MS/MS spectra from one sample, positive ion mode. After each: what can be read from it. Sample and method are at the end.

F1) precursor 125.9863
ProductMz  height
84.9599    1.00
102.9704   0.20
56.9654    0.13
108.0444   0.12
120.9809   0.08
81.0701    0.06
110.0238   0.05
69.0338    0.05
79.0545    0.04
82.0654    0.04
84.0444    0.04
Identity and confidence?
Likely calcium adduct ion: CaC3H4NO2+. (p = 0.65). It comes off at 0.6 min.

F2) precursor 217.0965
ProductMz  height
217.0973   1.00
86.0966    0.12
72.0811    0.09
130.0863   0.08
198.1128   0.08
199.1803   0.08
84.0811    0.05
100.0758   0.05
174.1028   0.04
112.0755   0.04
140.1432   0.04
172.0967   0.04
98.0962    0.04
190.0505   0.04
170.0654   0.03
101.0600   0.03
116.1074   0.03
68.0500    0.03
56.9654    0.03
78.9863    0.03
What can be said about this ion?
Best ion formula, uncertain: C12H13N2O2+. This scan alone may not settle the call. It comes off at 0.6 min.

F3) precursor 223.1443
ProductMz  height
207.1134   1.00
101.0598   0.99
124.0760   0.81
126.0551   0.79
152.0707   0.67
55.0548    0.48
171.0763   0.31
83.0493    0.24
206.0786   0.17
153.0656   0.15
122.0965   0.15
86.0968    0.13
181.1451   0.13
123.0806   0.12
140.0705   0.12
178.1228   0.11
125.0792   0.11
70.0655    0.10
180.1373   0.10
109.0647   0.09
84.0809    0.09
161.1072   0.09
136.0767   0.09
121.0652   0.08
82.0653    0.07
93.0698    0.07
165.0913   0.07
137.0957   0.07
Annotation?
Best ion formula, uncertain: C12H19N2O2+. (p = 0.83). It comes off at 0.6 min.
Peaks: 55.0548 C4H7+ | 70.0655 C4H8N+ | 82.0653 C5H8N+ | 83.0493 C5H7O+ | 84.0809 C5H10N+ | 86.0968 C5H12N+ | 93.0698 C7H9+ | 101.0598 C5H9O2+ | 109.0647 C7H9O+ | 121.0652 C8H9O+ | 122.0965 C8H12N+ | 123.0806 C8H11O+ | 124.0760 C7H10NO+ (loss of C5H9NO) | 126.0551 C6H8NO2+ (loss of C6H11N) | 136.0767 C8H10NO+ (loss of C4H9NO) | 137.0957 C9H13O+ (loss of C3H6N2O) | 140.0705 C7H10NO2+ (loss of C5H9N) | 152.0707 C8H10NO2+ (loss of C4H9N) | 153.0656 C7H9N2O2+ (loss of C5H10) | 161.1072 C10H13N2+ (loss of C2H6O2) | 165.0913 C10H13O2+ (loss of C2H6N2) | 178.1228 C11H16NO+ (loss of CH3NO) | 207.1134 C11H15N2O2+ (loss of CH4)

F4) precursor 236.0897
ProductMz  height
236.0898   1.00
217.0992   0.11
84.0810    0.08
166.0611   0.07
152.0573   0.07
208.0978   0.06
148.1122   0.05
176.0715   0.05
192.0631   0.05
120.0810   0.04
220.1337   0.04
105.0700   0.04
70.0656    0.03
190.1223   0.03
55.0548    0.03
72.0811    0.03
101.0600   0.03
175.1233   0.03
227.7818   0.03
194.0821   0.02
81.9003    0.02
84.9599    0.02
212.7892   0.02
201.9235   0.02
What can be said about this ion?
Best ion formula, uncertain: C10H15NNaO4+. This scan alone may not settle the call. (p = 0.87). It comes off at 0.6 min.
Peaks: 55.0548 C4H7+ | 70.0656 C4H8N+ | 72.0811 C4H10N+ | 84.0810 C5H10N+ | 101.0600 C5H9O2+ | 105.0700 C8H9+ | 120.0810 C8H10N+ | 176.0715 C10H10NO2+ (loss of H5NaO2) | 192.0631 C8H11NNaO3+ (loss of C2H4O) | 194.0821 C10H12NO3+ (loss of H3NaO) | 236.0898 precursor

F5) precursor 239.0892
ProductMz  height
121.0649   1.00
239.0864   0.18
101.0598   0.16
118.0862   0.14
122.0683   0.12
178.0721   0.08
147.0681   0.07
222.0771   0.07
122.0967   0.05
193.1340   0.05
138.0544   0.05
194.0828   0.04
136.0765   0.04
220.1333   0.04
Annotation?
Best ion formula, uncertain: C10H16NaO5+. Another ion of the same compound would help confirm this. (p = 0.85). It comes off at 0.7 min.
Peaks: 101.0598 C5H9O2+ | 121.0649 C8H9O+ | 239.0864 precursor

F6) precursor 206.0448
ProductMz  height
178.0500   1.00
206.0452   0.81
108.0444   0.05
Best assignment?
Ion C10H8NO4+, likely [M+H]+ of C10H7NO4; structure open. Class: Quinolines and derivatives. (p = 0.86). It comes off at 0.7 min.
Peaks: 108.0444 C6H6NO+ (loss of C4H2O3) | 178.0500 C9H8NO3+ (loss of CO) | 206.0452 precursor
Structure candidates for C10H7NO4 [M+H]+, most likely first: xanthurenic acid, O=C(O)c1cc(O)c2cccc(O)c2n1 (0.30) | 6-hydroxykynurenic acid, O=C(O)c1cc(=O)c2cc(O)ccc2[nH]1 (0.04) | other (0.66)

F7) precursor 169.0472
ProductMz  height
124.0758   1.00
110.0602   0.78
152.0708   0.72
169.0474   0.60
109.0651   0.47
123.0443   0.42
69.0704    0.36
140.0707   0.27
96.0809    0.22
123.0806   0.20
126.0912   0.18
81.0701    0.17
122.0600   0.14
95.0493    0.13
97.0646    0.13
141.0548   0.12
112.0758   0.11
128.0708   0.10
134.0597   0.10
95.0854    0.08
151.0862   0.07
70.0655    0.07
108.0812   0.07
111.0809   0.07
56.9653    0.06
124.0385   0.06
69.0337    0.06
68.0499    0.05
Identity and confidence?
Best ion formula, uncertain: C6H10NaO4+. Some main peaks are unassigned, so the spectrum may be mixed. It comes off at 0.7 min.

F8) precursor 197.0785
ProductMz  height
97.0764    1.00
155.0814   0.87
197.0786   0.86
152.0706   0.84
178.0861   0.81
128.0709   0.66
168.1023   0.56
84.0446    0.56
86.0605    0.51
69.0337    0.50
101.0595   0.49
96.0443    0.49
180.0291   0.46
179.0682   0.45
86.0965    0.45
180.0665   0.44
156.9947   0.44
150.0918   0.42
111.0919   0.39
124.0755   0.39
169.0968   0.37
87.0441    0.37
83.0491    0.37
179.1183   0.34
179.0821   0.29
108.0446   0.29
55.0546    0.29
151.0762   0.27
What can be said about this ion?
Precursor loses H2O to 179.0682. Fragments with one fitting formula: 155.0814 C7H11N2O2+, 152.0706 C8H10NO2+, 128.0709 C6H10NO2+, 124.0755 C7H10NO+, 101.0595 C5H9O2+, 87.0441 C4H7O2+, 86.0605 C4H8NO+, 83.0491 C5H7O+, 69.0337 C4H5O+, 55.0546 C4H7+. No confident formula. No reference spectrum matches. It comes off at 0.7 min.

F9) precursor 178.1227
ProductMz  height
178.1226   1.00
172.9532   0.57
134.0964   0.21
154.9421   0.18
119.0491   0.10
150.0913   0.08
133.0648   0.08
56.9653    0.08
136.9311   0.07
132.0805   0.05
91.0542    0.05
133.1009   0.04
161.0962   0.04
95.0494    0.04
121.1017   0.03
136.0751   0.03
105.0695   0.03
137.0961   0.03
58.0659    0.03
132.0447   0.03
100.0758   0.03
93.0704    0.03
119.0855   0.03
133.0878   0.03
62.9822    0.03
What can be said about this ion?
Best ion formula, uncertain: C11H16NO+. It comes off at 0.7 min.

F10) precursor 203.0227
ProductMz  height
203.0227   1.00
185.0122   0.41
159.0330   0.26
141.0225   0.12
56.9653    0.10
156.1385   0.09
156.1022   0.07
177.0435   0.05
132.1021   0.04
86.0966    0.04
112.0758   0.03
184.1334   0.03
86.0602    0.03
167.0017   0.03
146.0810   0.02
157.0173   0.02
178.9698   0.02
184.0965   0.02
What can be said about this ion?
Likely calcium adduct ion: CaC6H11O5+. (p = 0.80). It comes off at 0.7 min.

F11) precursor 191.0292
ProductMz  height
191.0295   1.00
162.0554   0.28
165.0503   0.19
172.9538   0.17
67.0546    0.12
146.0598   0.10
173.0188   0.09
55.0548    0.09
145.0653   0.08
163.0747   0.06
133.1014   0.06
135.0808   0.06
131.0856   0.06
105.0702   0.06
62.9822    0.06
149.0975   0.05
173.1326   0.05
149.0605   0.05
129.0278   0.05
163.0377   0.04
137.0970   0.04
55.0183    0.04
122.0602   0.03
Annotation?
Precursor loses H2O to 173.0188. No confident formula. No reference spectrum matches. It comes off at 0.7 min.

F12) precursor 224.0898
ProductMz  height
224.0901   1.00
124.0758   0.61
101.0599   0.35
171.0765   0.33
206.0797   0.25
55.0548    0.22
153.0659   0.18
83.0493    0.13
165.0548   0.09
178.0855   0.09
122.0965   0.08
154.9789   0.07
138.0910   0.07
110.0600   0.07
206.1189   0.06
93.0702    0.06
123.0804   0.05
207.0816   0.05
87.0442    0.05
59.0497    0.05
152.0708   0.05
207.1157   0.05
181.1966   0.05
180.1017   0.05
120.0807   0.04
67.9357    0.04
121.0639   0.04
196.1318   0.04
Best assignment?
Best ion formula, uncertain: C9H15NNaO4+. Another ion of the same compound would help confirm this. (p = 0.58). It comes off at 0.7 min.
Peaks: 55.0548 C4H7+ | 59.0497 C3H7O+ | 83.0493 C5H7O+ | 87.0442 C4H7O2+ | 93.0702 C7H9+ | 101.0599 C5H9O2+ | 110.0600 C6H8NO+ | 120.0807 C8H10N+ | 122.0965 C8H12N+ | 123.0804 C8H11O+ | 124.0758 C7H10NO+ | 138.0910 C8H12NO+ (loss of CH3NaO3) | 152.0708 C8H10NO2+ (loss of CH5NaO2) | 165.0548 C9H9O3+ (loss of H6NNaO) | 206.0797 C9H13NNaO3+ (loss of H2O) | 224.0901 precursor

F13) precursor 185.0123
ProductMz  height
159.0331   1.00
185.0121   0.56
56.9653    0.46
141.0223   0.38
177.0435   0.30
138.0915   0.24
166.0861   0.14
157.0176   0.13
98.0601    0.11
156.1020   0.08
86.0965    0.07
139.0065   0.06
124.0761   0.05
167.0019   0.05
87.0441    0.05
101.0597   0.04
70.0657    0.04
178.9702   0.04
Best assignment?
Likely calcium adduct ion: CaC6H9O4+. (p = 0.71). It comes off at 0.7 min.

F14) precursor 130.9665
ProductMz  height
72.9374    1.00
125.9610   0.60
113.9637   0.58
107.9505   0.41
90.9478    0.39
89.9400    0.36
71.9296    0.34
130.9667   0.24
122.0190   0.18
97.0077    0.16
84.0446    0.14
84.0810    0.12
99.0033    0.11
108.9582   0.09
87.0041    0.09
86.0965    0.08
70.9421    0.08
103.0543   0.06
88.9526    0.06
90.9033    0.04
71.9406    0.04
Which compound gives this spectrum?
Likely inorganic or metal-containing ion. (p = 0.80). It comes off at 0.7 min.

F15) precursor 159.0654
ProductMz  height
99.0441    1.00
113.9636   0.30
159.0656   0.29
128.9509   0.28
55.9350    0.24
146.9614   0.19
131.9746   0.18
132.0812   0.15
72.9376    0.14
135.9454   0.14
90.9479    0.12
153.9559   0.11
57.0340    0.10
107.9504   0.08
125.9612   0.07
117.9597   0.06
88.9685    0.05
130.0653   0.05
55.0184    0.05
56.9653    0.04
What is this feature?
Best ion formula, uncertain: C7H11O4+. Some main peaks are unassigned, so the spectrum may be mixed. It comes off at 0.8 min.

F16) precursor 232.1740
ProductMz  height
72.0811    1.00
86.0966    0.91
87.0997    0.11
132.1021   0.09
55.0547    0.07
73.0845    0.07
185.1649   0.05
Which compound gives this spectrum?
[M+H]+ of C11H22N2O3; a weak lead is ValylIsoleucine, CCC(C)C(NC(=O)C(N)C(C)C)C(=O)O or something close to it. Class: Carboxylic acids and derivatives. The selected precursor is its M+1 isotope peak. (p = 0.51). It comes off at 0.8 min.

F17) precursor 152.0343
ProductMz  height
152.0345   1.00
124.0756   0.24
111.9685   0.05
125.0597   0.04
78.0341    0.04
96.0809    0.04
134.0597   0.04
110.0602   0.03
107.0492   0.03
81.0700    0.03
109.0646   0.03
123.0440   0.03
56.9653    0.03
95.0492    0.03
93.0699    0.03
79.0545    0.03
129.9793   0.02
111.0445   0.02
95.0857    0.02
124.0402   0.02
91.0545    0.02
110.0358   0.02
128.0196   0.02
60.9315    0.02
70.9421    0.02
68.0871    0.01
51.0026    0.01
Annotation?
Precursor loses C2H2O3 to 78.0341. Fragments with one fitting formula: 78.0341 C5H4N+. No confident formula. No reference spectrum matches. It comes off at 0.8 min.

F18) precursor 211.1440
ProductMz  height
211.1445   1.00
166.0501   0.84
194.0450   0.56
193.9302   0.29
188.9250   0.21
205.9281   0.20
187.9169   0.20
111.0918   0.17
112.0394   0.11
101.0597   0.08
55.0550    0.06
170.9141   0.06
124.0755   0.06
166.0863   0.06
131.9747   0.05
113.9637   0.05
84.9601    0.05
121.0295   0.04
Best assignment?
Best ion formula, uncertain: C11H19N2O2+. Another ion of the same compound would help confirm this. Some main peaks are unassigned, so the spectrum may be mixed. It comes off at 0.9 min.

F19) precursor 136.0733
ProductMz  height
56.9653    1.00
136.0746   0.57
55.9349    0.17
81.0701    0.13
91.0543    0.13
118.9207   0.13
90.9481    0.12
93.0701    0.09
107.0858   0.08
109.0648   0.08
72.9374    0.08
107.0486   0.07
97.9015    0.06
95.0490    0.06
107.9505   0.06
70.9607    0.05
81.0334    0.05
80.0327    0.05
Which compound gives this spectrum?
Likely inorganic or metal-containing ion. (p = 0.80). It comes off at 0.9 min.

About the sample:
Organism: Ceratotherium simum simum (southern white rhinoceros)
MS platform: Q Exactive
Study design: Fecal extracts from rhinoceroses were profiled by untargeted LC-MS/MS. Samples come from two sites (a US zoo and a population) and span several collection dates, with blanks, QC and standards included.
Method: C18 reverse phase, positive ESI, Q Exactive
Latitude and longitude as deposited: 32.88 N, 117.23 W
Health: healthy
Sex: female
Extract: methanol-water (1:1)
Setting: zoo
Material: feces
Dataset: SD Zoo - Rhino fecal samples 2019
